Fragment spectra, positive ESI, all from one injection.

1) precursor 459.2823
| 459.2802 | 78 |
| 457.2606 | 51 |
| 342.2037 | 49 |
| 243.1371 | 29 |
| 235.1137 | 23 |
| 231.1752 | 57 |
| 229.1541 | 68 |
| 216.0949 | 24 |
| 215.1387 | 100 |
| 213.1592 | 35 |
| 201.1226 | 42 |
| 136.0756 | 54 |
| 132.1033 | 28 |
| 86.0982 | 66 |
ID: No annotation. Elutes at 167 s.

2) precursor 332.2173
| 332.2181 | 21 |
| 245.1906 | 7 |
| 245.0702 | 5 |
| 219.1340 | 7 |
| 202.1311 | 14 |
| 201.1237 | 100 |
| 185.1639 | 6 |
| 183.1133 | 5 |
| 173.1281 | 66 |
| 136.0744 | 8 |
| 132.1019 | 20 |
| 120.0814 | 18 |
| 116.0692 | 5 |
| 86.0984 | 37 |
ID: Ion formula probably C15H30N3O5+. A better scan would help confirm this. Estimated probability 0.82. Elutes at 168 s.
Chance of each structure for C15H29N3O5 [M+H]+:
  Ser-Leu-Leu, CC(C)CC(NC(=O)C(CC(C)C)NC(=O)C(N)CO)C(=O)O 0.13
  Ser-Ile-Ile, CCC(C)C(NC(=O)C(NC(=O)C(N)CO)C(C)CC)C(=O)O 0.08
  Ser-Ile-Leu, CCC(C)C(NC(=O)C(N)CO)C(=O)NC(CC(C)C)C(=O)O 0.07
  Thr-Val-Leu, CC(C)CC(NC(=O)C(NC(=O)C(N)C(C)O)C(C)C)C(=O)O 0.06
  Ser-Leu-Ile, CCC(C)C(NC(=O)C(CC(C)C)NC(=O)C(N)CO)C(=O)O 0.05
  something else 0.61

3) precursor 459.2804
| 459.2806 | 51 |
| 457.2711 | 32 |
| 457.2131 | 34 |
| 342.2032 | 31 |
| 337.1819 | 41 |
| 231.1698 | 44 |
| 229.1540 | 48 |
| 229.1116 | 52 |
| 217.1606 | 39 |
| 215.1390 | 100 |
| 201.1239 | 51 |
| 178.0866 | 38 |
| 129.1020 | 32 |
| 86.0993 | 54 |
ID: Ion formula probably C21H39N4O7+. Elutes at 168 s.

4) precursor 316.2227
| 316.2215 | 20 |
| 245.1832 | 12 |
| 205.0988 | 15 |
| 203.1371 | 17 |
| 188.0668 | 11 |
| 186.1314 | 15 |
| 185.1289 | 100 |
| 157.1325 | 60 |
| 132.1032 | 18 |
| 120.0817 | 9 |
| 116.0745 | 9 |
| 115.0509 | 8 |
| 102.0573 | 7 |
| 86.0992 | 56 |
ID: Ion formula probably C15H30N3O4+. A better scan would help confirm this. Elutes at 169 s.

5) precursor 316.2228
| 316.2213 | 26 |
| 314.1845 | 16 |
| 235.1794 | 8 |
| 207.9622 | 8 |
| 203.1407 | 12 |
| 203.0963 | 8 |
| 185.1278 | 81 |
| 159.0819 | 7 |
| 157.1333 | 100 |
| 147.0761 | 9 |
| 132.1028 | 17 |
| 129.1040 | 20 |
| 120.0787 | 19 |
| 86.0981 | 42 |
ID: Ion formula probably C15H30N3O4+. Elutes at 170 s.

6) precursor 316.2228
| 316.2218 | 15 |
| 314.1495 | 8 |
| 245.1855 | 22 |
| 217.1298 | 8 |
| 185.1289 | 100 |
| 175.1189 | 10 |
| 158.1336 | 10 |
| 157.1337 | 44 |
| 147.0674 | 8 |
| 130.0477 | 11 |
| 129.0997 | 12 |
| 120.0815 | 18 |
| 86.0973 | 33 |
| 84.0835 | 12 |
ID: Ion C15H30N3O4+, likely [M+H]+ of C15H29N3O4; structure open. Estimated probability 0.81. Elutes at 172 s.
Chance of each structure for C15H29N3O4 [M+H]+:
  Ala-Ile-Leu, CCC(C)C(NC(=O)C(C)N)C(=O)NC(CC(C)C)C(=O)O 0.13
  Leu-Ala-Leu, CC(C)CC(N)C(=O)NC(C)C(=O)NC(CC(C)C)C(=O)O 0.13
  Ala-Ile-Ile, CCC(C)C(NC(=O)C(NC(=O)C(C)N)C(C)CC)C(=O)O 0.10
  Ala-Leu-Leu, CC(C)CC(NC(=O)C(CC(C)C)NC(=O)C(C)N)C(=O)O 0.08
  Ala-Leu-Ile, CCC(C)C(NC(=O)C(CC(C)C)NC(=O)C(C)N)C(=O)O 0.08
  something else 0.48

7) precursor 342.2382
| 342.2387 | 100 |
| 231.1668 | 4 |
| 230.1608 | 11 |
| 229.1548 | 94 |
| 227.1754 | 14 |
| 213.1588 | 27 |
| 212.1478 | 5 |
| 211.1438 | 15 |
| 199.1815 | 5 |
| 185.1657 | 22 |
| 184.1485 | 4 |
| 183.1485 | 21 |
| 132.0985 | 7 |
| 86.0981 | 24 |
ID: Tentatively diprotin A, CCC(C)C(N)C(=O)N1CCCC1C(=O)NC(C(=O)O)C(C)CC or a related isomer (C17H31N3O4, [M+H]+). A better scan would help confirm this. Estimated probability 0.54. Elutes at 172 s.
Chance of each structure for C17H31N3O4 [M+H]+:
  diprotin A, CCC(C)C(N)C(=O)N1CCCC1C(=O)NC(C(=O)O)C(C)CC 0.26
  Leu-Pro-Ile, CCC(C)C(NC(=O)C1CCCN1C(=O)C(N)CC(C)C)C(=O)O 0.08
  Ile-Pro-Leu, CCC(C)C(N)C(=O)N1CCCC1C(=O)NC(CC(C)C)C(=O)O 0.04
  CCC(C)C(N)C(=O)N1CCCC1C(=O)NC(C(=O)OC)C(C)C (in silico) 0.03
  something else 0.59

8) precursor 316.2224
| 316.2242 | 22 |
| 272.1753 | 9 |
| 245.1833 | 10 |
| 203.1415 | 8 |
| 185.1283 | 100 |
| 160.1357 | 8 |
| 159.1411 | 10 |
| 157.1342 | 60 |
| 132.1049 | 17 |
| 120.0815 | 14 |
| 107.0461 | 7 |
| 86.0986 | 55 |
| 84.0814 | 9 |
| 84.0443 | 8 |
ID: Peaks explained: 185.1283 C9H17N2O2+, 157.1342 C8H17N2O+, 120.0815 C8H10N+, 107.0461 C2H7N2O3+, 84.0814 C5H10N+, 84.0443 C4H6NO+. Ion formula probably C15H30N3O4+. Estimated probability 0.57. Elutes at 173 s.
Chance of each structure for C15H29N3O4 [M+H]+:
  Leu-Ala-Leu, CC(C)CC(N)C(=O)NC(C)C(=O)NC(CC(C)C)C(=O)O 0.15
  Ala-Ile-Ile, CCC(C)C(NC(=O)C(NC(=O)C(C)N)C(C)CC)C(=O)O 0.05
  Ala-Ile-Leu, CCC(C)C(NC(=O)C(C)N)C(=O)NC(CC(C)C)C(=O)O 0.05
  Ala-Leu-Leu, CC(C)CC(NC(=O)C(CC(C)C)NC(=O)C(C)N)C(=O)O 0.05
  Ile-Ala-Leu, CCC(C)C(N)C(=O)NC(C)C(=O)NC(CC(C)C)C(=O)O 0.05
  something else 0.65

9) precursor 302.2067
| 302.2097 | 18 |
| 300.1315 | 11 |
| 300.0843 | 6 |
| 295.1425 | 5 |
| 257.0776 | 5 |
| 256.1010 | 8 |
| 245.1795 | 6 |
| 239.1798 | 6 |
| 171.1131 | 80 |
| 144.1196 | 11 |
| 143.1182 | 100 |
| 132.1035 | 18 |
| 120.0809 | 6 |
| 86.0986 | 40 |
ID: Ion formula probably C14H28N3O4+. A better scan would help confirm this. Estimated probability 0.78. Elutes at 174 s.
Chance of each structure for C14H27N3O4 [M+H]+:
  Gly-Leu-Leu, CC(C)CC(NC(=O)C(CC(C)C)NC(=O)CN)C(=O)O 0.15
  Gly-Ile-Leu, CCC(C)C(NC(=O)CN)C(=O)NC(CC(C)C)C(=O)O 0.08
  Gly-Leu-Ile, CCC(C)C(NC(=O)C(CC(C)C)NC(=O)CN)C(=O)O 0.06
  Gly-Ile-Ile, CCC(C)C(NC(=O)C(NC(=O)CN)C(C)CC)C(=O)O 0.04
  CC(C)CC(N)C(=O)NCC(=O)NC(CC(C)C)C(=O)O 0.04
  something else 0.63

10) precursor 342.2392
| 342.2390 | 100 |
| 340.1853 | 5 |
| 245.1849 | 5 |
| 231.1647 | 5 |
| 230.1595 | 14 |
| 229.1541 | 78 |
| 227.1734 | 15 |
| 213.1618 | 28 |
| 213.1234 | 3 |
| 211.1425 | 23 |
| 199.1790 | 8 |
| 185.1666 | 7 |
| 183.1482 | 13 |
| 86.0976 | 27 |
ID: Ion formula probably C17H32N3O4+. A better scan would help confirm this. Elutes at 175 s.

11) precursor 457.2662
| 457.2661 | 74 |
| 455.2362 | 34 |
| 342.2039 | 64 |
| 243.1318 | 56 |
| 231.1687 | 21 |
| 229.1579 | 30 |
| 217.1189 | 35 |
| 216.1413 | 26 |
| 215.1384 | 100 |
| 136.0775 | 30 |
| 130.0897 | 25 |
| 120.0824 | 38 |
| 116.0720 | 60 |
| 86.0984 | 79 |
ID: Ion formula probably C21H37N4O7+. A better scan would help confirm this. Elutes at 175 s.

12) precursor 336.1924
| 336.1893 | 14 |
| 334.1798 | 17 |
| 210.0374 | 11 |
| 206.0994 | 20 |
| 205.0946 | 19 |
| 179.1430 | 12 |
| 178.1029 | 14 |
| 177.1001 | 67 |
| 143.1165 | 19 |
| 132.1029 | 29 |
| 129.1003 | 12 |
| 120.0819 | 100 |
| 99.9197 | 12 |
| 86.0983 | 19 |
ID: Tentatively Gly-Leu-Phe, CC(C)CC(NC(=O)CN)C(=O)NC(Cc1ccccc1)C(=O)O or a related isomer (C17H25N3O4, [M+H]+). A better scan would help confirm this. Estimated probability 0.51. Elutes at 176 s.

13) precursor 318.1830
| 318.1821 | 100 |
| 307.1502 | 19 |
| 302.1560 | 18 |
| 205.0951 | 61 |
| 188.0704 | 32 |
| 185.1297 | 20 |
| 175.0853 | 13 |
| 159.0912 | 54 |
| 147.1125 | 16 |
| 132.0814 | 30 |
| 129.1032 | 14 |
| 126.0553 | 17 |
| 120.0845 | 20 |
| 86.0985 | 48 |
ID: By mass alone: 132.0814 C9H10N+, 129.1032 C6H13N2O+, 126.0553 C6H8NO2+. Elutes at 177 s.

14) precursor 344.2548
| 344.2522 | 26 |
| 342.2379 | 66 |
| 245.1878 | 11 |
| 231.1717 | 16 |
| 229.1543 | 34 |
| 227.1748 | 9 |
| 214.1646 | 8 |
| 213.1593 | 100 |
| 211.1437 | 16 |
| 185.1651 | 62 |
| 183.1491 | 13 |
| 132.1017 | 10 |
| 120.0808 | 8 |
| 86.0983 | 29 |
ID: Composition C17H34N3O4+; not identified further. A better scan would help confirm this. Elutes at 178 s.

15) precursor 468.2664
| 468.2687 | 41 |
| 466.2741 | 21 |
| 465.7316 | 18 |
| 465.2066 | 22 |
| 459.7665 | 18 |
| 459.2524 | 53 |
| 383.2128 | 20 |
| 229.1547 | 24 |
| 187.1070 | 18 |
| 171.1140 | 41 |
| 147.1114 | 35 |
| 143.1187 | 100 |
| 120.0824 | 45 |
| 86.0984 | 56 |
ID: By mass alone: 143.1187 C7H15N2O+. Elutes at 178 s.

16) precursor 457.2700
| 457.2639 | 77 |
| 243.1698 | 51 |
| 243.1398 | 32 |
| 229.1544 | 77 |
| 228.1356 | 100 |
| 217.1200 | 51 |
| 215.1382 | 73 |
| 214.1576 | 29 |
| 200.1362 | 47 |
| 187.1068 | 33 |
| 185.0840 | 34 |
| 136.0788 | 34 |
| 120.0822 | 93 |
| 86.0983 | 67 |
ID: Unassigned. Elutes at 178 s.

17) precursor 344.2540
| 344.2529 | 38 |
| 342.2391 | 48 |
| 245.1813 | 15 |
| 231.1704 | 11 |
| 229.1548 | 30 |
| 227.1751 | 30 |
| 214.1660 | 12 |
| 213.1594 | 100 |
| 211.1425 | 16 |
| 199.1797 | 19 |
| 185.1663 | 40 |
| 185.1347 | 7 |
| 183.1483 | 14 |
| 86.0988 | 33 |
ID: Composition C17H34N3O4+; not identified further. A better scan would help confirm this. Elutes at 179 s.

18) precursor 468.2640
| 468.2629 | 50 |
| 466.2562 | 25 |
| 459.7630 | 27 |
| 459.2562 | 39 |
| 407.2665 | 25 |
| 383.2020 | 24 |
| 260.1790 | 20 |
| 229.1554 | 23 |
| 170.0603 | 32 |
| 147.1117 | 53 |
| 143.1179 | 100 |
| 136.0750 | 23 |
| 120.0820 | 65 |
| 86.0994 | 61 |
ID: Unknown. Elutes at 179 s.

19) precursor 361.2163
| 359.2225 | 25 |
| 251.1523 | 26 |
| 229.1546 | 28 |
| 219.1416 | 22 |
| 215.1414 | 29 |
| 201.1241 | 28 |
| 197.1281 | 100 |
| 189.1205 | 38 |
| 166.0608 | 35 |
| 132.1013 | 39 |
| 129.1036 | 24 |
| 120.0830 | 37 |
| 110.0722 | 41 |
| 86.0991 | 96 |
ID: No confident match or formula. Elutes at 179 s.

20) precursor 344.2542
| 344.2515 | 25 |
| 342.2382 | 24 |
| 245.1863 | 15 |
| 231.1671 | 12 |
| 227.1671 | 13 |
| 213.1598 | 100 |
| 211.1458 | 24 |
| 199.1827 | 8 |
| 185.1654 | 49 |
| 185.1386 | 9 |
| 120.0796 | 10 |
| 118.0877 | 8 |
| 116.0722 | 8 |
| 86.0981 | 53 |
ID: Ion C17H34N3O4+, likely [M+H]+ of C17H33N3O4; structure open. A better scan would help confirm this. Estimated probability 0.74. Elutes at 181 s.
Chance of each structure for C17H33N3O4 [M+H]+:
  Val-Ile-Ile, CCC(C)C(NC(=O)C(NC(=O)C(N)C(C)C)C(C)CC)C(=O)O 0.25
  Val-Ile-Leu, CCC(C)C(NC(=O)C(N)C(C)C)C(=O)NC(CC(C)C)C(=O)O 0.05
  Ile-Val-Ile, CCC(C)C(N)C(=O)NC(C(=O)NC(C(=O)O)C(C)CC)C(C)C 0.03
  Ile-Val-Leu, CCC(C)C(N)C(=O)NC(C(=O)NC(CC(C)C)C(=O)O)C(C)C 0.03
  Leu-Val-Ile, CCC(C)C(NC(=O)C(NC(=O)C(N)CC(C)C)C(C)C)C(=O)O 0.03
  something else 0.61

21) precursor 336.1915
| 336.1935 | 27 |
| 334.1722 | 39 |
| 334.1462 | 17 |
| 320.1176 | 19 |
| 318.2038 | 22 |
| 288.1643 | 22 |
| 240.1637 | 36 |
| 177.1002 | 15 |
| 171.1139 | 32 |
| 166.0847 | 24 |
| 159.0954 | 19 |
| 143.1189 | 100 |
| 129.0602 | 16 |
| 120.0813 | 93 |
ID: Ion C17H26N3O4+, likely [M+H]+ of C17H25N3O4; structure open. Elutes at 181 s.

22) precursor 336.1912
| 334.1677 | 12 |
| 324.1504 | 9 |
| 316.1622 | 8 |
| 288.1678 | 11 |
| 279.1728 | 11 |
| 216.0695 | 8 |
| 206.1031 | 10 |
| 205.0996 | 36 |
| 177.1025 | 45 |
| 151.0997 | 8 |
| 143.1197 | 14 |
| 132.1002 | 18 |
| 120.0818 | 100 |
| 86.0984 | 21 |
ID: Main product ions: 177.1025 C10H13N2O+, 120.0818 C8H10N+. Ion C17H26N3O4+, likely [M+H]+ of C17H25N3O4; structure open. Estimated probability 0.84. Elutes at 184 s.
Chance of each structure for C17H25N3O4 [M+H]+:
  Phe-Gly-Leu, CC(C)CC(NC(=O)CNC(=O)C(N)Cc1ccccc1)C(=O)O 0.14
  Gly-Phe-Leu, CC(C)CC(NC(=O)C(Cc1ccccc1)NC(=O)CN)C(=O)O 0.10
  Leu-Gly-Phe, CC(C)CC(N)C(=O)NCC(=O)NC(Cc1ccccc1)C(=O)O 0.09
  Phe-Gly-Ile, CCC(C)C(NC(=O)CNC(=O)C(N)Cc1ccccc1)C(=O)O 0.07
  Gly-Leu-Phe, CC(C)CC(NC(=O)CN)C(=O)NC(Cc1ccccc1)C(=O)O 0.07
  something else 0.53

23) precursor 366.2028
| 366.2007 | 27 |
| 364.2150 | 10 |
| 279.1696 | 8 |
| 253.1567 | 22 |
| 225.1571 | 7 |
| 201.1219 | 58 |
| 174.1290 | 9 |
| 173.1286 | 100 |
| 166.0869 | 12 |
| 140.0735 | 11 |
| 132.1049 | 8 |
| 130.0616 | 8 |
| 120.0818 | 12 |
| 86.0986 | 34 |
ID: Ion formula probably C18H28N3O5+. Elutes at 185 s.

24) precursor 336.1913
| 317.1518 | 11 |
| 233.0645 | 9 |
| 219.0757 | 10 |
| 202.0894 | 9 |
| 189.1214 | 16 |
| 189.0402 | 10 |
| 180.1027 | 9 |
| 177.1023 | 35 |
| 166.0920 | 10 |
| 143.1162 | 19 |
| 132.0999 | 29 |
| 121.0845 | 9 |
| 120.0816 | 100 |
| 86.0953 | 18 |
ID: Fragment formulas: 177.1023 C10H13N2O+, 120.0816 C8H10N+. Ion C17H26N3O4+, likely [M+H]+ of C17H25N3O4; structure open. Estimated probability 0.84. Elutes at 185 s.
Chance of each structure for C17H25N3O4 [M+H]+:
  Phe-Gly-Leu, CC(C)CC(NC(=O)CNC(=O)C(N)Cc1ccccc1)C(=O)O 0.21
  Leu-Gly-Phe, CC(C)CC(N)C(=O)NCC(=O)NC(Cc1ccccc1)C(=O)O 0.08
  Gly-Leu-Phe, CC(C)CC(NC(=O)CN)C(=O)NC(Cc1ccccc1)C(=O)O 0.06
  Gly-Phe-Leu, CC(C)CC(NC(=O)C(Cc1ccccc1)NC(=O)CN)C(=O)O 0.06
  Phe-Gly-Ile, CCC(C)C(NC(=O)CNC(=O)C(N)Cc1ccccc1)C(=O)O 0.04
  something else 0.55

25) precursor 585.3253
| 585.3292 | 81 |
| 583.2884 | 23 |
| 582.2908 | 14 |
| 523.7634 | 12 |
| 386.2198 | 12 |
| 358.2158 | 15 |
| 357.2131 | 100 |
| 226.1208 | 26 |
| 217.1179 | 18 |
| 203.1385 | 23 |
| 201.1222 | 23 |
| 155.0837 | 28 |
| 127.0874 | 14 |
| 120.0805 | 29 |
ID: By mass alone: 127.0874 C6H11N2O+, 120.0805 C8H10N+. Often a marker: 120.0805 (phenylalanine immonium); isomers are possible. Elutes at 185 s.

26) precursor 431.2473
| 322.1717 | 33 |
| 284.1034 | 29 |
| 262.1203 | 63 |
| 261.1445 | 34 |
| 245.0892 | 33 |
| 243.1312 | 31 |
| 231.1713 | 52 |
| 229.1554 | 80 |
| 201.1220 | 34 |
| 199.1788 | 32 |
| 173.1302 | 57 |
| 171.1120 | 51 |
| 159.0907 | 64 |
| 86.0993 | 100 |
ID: Unknown. Elutes at 186 s.

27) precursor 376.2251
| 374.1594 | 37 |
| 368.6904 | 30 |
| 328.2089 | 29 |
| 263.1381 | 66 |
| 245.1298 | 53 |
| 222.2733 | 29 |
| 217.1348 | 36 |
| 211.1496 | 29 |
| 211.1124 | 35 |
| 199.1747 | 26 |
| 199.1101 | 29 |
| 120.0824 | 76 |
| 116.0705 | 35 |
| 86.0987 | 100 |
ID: By mass alone: 116.0705 C5H10NO2+. Elutes at 186 s.

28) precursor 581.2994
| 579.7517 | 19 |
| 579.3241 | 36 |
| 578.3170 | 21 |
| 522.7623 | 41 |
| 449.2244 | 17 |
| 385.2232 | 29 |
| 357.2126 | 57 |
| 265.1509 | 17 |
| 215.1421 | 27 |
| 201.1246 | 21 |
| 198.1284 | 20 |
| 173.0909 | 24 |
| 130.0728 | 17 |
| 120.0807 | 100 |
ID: By mass alone: 120.0807 C8H10N+. Often a marker: 120.0807 (phenylalanine immonium); isomers are possible. Elutes at 187 s.

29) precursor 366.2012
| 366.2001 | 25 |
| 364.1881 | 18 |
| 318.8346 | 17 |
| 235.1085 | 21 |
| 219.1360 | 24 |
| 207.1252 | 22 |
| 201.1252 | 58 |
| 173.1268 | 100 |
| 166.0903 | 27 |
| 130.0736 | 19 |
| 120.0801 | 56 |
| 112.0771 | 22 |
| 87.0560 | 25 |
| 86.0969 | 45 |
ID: Fragment formulas: 235.1085 C12H15N2O3+, 87.0560 C3H7N2O+, 86.0969 C5H12N+. Ion formula probably C18H28N3O5+. Elutes at 187 s.

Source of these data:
Organism: Mus musculus
Mass spectrometer: maXis
Preparation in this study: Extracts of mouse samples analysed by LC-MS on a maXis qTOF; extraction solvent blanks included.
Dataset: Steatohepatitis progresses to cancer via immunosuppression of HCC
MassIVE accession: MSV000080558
